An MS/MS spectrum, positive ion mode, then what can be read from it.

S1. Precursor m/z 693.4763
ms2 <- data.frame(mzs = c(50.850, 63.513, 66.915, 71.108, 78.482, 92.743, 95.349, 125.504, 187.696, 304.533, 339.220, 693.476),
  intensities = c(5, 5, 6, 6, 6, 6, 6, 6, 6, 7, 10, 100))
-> Ion formula probably C34H70NaO12+. Another ion of the same compound would help confirm this. RT = 6.9 min

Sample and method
Source: Mus musculus
Mass spectrometer: Q Exactive
Study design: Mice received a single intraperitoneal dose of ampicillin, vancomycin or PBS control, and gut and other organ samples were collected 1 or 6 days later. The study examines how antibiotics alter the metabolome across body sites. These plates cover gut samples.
Material: stomach
Extract: methanol-water (1:1)
Method: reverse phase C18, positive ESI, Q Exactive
Study: ABX 3D Mouse Plates 1-16
Tags: 3DMouse
